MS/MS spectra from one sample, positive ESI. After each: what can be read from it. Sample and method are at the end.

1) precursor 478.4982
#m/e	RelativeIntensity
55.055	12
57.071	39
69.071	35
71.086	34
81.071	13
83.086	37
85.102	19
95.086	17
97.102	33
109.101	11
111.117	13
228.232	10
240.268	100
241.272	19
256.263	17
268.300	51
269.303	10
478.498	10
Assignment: Ion formula C32H64NO+; adduct and structure open. Elutes at 13.6 min.
Assigned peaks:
55.055 = C4H7+
57.071 = C4H9+
69.071 = C5H9+
71.086 = C5H11+
81.071 = C6H9+
83.086 = C6H11+
85.102 = C6H13+
95.086 = C7H11+
97.102 = C7H13+
109.101 = C8H13+
111.117 = C8H15+
478.498 = C32H64NO+ precursor

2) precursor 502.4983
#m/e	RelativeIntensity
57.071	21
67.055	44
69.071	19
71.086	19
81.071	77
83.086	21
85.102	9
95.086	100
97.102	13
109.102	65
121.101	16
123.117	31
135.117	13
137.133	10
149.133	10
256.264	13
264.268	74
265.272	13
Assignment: Tentative composition C34H64NO+. Elutes at 13.6 min.
Assigned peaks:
57.071 = C4H9+
67.055 = C5H7+
69.071 = C5H9+
71.086 = C5H11+
81.071 = C6H9+
83.086 = C6H11+
85.102 = C6H13+
95.086 = C7H11+
97.102 = C7H13+
109.102 = C8H13+
121.101 = C9H13+
123.117 = C9H15+
135.117 = C10H15+
137.133 = C10H17+
149.133 = C11H17+

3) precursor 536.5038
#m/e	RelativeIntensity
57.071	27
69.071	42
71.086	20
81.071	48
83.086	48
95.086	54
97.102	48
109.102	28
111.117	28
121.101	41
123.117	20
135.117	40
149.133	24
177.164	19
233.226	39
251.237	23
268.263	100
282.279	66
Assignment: Tentative composition C34H66NO3+. The call may need more than this one scan. Elutes at 13.6 min.
Assigned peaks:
57.071 = C4H9+
69.071 = C5H9+
71.086 = C5H11+
81.071 = C6H9+
83.086 = C6H11+
95.086 = C7H11+
97.102 = C7H13+
109.102 = C8H13+
111.117 = C8H15+
121.101 = C9H13+
123.117 = C9H15+
135.117 = C10H15+
149.133 = C11H17+

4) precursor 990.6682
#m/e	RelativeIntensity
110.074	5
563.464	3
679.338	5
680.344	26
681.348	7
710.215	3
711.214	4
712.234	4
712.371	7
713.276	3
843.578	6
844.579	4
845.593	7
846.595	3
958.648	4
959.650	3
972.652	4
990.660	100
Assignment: Losses from the precursor: CH4O to 958.648. Formula: undetermined. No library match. Elutes at 13.6 min.

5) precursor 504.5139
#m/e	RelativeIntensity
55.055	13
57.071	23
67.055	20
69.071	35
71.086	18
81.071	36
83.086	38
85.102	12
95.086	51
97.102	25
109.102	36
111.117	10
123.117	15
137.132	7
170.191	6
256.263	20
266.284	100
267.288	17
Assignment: Ion formula C34H66NO+; adduct and structure open. Elutes at 13.6 min.
Assigned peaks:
55.055 = C4H7+
57.071 = C4H9+
67.055 = C5H7+
69.071 = C5H9+
71.086 = C5H11+
81.071 = C6H9+
83.086 = C6H11+
85.102 = C6H13+
95.086 = C7H11+
97.102 = C7H13+
109.102 = C8H13+
111.117 = C8H15+
123.117 = C9H15+
170.191 = C11H24N+

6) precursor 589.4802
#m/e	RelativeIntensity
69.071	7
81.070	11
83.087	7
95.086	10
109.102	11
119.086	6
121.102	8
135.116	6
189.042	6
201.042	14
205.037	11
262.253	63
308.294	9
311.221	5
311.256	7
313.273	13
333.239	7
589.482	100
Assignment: Small ions: 121.102 C9H13+, 119.086 C9H11+, 109.102 C8H13+, 95.086 C7H11+, 83.087 C6H11+, 81.070 C6H9+. Formula: undetermined. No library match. Elutes at 13.7 min.

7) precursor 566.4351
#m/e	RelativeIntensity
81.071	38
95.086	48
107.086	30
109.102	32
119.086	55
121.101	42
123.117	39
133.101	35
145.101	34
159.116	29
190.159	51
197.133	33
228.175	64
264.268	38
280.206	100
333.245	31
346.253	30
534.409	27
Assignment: Small ions: 109.102 C8H13+, 107.086 C8H11+, 95.086 C7H11+, 81.071 C6H9+. Formula: undetermined. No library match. Elutes at 13.7 min.

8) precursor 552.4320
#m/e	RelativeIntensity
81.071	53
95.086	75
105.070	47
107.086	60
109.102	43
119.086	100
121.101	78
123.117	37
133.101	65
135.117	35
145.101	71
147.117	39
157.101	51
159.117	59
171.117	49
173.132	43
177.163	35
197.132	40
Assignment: Small ions: 119.086 C9H11+, 109.102 C8H13+, 107.086 C8H11+, 105.070 C8H9+, 95.086 C7H11+, 81.071 C6H9+. Formula: undetermined. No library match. Elutes at 13.8 min.

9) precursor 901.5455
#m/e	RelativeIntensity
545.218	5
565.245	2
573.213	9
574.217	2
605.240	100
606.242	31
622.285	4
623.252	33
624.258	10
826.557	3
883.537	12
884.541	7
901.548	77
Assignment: Tentative composition C55H73N4O7+. Elutes at 13.9 min.

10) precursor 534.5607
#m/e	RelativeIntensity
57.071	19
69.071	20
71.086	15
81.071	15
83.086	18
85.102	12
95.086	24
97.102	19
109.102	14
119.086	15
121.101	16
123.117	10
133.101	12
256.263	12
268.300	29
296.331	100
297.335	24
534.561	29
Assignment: Ion formula C36H72NO+; adduct and structure open. Elutes at 14.1 min.
Assigned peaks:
57.071 = C4H9+
69.071 = C5H9+
71.086 = C5H11+
81.071 = C6H9+
83.086 = C6H11+
85.102 = C6H13+
95.086 = C7H11+
97.102 = C7H13+
109.102 = C8H13+
119.086 = C9H11+
121.101 = C9H13+
123.117 = C9H15+
133.101 = C10H13+
534.561 = C36H72NO+ precursor

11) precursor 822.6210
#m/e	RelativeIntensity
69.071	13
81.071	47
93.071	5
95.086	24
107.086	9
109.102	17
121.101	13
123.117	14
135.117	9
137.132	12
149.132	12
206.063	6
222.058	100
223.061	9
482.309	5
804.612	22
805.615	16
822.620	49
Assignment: Small ions: 109.102 C8H13+, 107.086 C8H11+, 95.086 C7H11+, 81.071 C6H9+, 69.071 C5H9+. Formula: undetermined. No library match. Elutes at 14.2 min.

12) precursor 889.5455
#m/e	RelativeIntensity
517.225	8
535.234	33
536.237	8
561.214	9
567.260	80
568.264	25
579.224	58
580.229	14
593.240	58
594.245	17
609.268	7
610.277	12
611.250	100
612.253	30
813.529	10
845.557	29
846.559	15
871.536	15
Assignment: Tentative composition C54H73N4O7+. Elutes at 14.2 min.

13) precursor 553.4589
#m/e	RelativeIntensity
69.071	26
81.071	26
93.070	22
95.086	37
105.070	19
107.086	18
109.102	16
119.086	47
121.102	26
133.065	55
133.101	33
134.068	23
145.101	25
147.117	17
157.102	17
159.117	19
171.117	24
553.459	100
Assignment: Small ions: 157.102 C12H13+, 121.102 C9H13+, 109.102 C8H13+, 107.086 C8H11+, 105.070 C8H9+, 95.086 C7H11+, 93.070 C7H9+, 81.071 C6H9+. Formula: undetermined. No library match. Elutes at 14.3 min.

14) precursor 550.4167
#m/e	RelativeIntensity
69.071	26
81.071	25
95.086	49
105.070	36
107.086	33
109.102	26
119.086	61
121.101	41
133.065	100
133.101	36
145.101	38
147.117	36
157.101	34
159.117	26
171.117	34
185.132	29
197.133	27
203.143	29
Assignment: Small ions: 121.101 C9H13+, 119.086 C9H11+, 109.102 C8H13+, 107.086 C8H11+, 105.070 C8H9+, 95.086 C7H11+, 81.071 C6H9+, 69.071 C5H9+. Formula: undetermined. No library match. Elutes at 14.3 min.

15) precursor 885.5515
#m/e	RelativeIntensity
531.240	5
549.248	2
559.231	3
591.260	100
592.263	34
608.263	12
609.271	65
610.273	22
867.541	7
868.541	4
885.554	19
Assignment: Tentative composition C55H73N4O6+. The call may need more than this one scan. Elutes at 14.3 min.

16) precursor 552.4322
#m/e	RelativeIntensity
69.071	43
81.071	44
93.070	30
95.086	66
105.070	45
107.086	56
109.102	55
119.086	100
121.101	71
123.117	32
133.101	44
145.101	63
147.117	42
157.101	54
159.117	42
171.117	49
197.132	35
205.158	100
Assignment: Small ions: 109.102 C8H13+, 107.086 C8H11+, 105.070 C8H9+, 95.086 C7H11+, 93.070 C7H9+, 81.071 C6H9+, 69.071 C5H9+. Formula: undetermined. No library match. Elutes at 15.0 min.

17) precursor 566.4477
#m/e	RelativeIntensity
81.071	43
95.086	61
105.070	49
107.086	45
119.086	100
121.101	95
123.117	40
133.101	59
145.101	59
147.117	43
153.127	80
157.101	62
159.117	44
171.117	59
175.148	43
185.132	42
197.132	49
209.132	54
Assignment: Small ions: 107.086 C8H11+, 105.070 C8H9+, 95.086 C7H11+, 81.071 C6H9+. Formula: undetermined. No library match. Elutes at 15.0 min.

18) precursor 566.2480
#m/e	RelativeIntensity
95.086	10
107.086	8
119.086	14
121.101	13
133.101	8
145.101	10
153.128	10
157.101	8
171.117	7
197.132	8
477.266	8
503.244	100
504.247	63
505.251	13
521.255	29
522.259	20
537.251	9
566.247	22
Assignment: Tentative composition C31H37FN3O4S+. Elutes at 15.2 min.
Assigned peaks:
95.086 = C7H11+
107.086 = C8H11+
119.086 = C9H11+
121.101 = C9H13+
133.101 = C10H13+
145.101 = C11H13+
153.128 = C10H17O+
171.117 = C13H15+
503.244 = C30H34FN3OS+•
521.255 = C30H36FN3O2S+•
566.247 = C31H37FN3O4S+ precursor

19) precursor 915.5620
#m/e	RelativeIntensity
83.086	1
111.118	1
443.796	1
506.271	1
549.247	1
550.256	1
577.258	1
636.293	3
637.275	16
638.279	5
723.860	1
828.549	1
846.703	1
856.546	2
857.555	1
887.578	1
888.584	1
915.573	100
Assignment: Small ions: 111.118 C8H15+, 83.086 C6H11+. Formula: undetermined. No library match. Elutes at 15.3 min.

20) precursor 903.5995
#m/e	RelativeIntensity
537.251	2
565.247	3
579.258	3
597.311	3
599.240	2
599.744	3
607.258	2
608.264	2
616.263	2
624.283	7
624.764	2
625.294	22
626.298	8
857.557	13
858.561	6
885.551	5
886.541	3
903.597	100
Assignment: Formula: undetermined. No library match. Elutes at 15.6 min.

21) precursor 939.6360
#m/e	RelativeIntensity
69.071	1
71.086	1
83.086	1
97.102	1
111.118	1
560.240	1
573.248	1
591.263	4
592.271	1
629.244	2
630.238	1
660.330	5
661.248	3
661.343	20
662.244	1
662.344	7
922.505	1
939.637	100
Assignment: Small ions: 111.118 C8H15+, 97.102 C7H13+, 83.086 C6H11+. Formula: undetermined. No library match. Elutes at 15.6 min.

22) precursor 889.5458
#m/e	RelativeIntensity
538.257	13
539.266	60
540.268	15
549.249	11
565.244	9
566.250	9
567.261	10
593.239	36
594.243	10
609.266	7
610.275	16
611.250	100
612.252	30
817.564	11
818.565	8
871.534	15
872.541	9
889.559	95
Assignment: Likely formula C54H72N4O7 ([M+H]+, ion C54H73N4O7+). Elutes at 15.8 min.

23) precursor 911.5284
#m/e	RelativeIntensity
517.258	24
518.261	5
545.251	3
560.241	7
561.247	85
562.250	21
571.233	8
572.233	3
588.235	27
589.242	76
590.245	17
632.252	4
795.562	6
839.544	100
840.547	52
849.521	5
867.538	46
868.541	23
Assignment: Tentative composition C54H72N4NaO7+. Another ion of the same compound would help confirm this. Elutes at 15.8 min.

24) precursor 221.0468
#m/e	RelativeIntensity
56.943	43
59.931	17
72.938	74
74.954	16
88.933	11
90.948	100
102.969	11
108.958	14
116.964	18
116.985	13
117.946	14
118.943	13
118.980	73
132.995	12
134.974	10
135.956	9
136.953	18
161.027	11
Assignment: Likely inorganic or metal-containing ion. Elutes at 16.1 min.

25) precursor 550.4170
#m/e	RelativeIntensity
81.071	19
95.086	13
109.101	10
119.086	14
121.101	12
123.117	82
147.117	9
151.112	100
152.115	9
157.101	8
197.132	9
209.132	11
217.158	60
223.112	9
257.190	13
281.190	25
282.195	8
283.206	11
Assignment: Small ions: 119.086 C9H11+, 109.101 C8H13+, 95.086 C7H11+, 81.071 C6H9+. Formula: undetermined. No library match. Elutes at 16.1 min.

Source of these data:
Source: Desmonostoc muscorum
Instrument: Q Exactive Focus
Preparation in this study: SPE fractionation with n-hexane, ethyl acetate and methanol; analysed on a Q Exactive Focus.
Method: Q Exactive Focus
Material: cyanobacterial biomass extract
Strain: LEGE 12446
Data set: Desmonostoc muscorum LEGE 12446
